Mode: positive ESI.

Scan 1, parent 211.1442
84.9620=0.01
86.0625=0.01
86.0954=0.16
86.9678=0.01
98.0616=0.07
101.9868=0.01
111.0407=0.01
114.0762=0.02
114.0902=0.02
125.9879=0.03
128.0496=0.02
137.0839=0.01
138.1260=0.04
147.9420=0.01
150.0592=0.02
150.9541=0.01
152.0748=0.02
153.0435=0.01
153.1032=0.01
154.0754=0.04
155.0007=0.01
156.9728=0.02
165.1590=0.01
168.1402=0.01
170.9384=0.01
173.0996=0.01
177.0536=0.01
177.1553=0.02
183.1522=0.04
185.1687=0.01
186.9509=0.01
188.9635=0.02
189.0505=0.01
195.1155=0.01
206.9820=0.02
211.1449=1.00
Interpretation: The ion is C11H19N2O2+. Eluted at 286 s.

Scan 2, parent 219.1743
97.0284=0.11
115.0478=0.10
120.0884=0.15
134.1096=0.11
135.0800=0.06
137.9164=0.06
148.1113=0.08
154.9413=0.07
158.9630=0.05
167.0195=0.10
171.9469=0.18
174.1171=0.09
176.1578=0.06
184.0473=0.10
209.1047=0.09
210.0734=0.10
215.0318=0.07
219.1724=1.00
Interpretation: Best ion formula, uncertain: C15H23O+. A better scan would help confirm this. Eluted at 301 s.

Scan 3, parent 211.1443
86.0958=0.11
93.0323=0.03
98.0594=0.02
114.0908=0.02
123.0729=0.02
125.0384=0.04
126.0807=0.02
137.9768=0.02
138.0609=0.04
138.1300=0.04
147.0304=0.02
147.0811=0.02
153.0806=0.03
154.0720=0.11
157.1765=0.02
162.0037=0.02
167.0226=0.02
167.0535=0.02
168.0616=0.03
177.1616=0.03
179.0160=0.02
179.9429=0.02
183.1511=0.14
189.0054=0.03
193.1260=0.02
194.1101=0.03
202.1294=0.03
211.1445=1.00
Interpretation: Best ion formula, uncertain: C11H19N2O2+. Eluted at 309 s.

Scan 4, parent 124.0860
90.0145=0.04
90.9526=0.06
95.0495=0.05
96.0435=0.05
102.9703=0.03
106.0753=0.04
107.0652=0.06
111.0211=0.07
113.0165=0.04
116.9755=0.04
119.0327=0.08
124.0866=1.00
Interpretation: Best ion formula, uncertain: C6H10N3+. A better scan would help confirm this. Eluted at 310 s.

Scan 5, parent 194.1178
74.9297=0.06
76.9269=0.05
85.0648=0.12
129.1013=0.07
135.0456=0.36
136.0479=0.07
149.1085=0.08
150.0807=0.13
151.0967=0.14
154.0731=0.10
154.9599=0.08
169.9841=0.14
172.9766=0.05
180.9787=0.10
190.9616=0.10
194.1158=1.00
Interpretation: Best ion formula, uncertain: C11H16NO2+. Another ion of the same compound would help confirm this. Eluted at 321 s.

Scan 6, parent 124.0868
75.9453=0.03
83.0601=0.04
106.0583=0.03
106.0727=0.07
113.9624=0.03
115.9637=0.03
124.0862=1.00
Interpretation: The ion is C6H10N3+. A better scan would help confirm this. Eluted at 346 s.

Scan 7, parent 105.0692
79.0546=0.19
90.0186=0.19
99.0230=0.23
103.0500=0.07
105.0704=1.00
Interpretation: Best ion formula, uncertain: C8H9+. Eluted at 347 s.

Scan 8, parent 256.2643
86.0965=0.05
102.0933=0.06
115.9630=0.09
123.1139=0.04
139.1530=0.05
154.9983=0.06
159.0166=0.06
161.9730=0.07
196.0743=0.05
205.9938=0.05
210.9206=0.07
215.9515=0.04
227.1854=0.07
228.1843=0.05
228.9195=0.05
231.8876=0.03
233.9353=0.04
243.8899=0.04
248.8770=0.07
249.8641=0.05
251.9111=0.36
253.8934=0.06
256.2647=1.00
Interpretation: Best ion formula, uncertain: C16H34NO+. A better scan would help confirm this. Eluted at 372 s.

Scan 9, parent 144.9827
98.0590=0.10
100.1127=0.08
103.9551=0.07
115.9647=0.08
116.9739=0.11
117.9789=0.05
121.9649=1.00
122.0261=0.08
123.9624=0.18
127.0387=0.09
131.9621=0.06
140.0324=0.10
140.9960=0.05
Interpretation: Reads as inorganic or metal-containing ion. Eluted at 374 s.

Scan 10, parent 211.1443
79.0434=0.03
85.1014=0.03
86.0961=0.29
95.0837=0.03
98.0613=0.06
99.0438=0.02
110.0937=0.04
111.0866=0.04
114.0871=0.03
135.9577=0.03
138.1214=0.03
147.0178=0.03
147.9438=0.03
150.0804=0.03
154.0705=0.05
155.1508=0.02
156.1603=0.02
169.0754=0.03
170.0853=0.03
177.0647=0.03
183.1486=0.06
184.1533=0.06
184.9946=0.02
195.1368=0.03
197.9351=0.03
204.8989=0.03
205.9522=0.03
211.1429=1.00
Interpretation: Ion C11H19N2O2+, likely [M+H]+ of C11H18N2O2; structure open. Eluted at 382 s.
Annotated peaks: 211.1429 = C11H19N2O2+ precursor; 183.1486 = C10H19N2O+; 99.0438 = C5H7O2+; 98.0613 = C5H8NO+; 95.0837 = C7H11+; 86.0961 = C5H12N+; 85.1014 = C6H13+

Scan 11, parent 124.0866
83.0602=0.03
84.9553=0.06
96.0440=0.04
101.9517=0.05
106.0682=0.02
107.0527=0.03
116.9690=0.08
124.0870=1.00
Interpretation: Best ion formula, uncertain: C6H10N3+. A better scan would help confirm this. Eluted at 383 s.

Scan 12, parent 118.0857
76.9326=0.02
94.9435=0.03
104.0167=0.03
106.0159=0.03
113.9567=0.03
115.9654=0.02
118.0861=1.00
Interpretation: Best ion formula, uncertain: C5H12NO2+. Eluted at 396 s.

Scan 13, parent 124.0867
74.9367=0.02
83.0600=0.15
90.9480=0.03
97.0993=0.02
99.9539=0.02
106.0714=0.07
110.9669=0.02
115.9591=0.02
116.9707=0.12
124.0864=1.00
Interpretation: The ion is C6H10N3+. A better scan would help confirm this. Eluted at 413 s.

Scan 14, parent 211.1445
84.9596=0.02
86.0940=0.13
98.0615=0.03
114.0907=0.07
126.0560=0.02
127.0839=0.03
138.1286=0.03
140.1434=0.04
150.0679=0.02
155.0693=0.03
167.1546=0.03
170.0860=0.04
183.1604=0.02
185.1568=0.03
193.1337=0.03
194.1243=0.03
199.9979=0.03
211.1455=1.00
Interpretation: Ion C11H19N2O2+, likely [M+H]+ of C11H18N2O2; structure open. Eluted at 416 s.

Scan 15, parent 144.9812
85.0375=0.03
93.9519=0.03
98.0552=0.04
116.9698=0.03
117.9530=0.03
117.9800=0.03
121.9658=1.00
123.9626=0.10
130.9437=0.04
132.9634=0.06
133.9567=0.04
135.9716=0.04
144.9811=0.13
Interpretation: Best ion formula, uncertain: C2H7ClO3P+. A better scan would help confirm this. Some main peaks are unassigned, so the spectrum may be mixed. Eluted at 439 s.

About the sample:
Instrument: maXis 4G
Study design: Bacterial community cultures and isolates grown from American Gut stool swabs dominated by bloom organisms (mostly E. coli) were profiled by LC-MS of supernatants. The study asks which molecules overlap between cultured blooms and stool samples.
Run type: blank
Title: AMG Bloom Attack
Keywords: bacteria, cultures, bloom
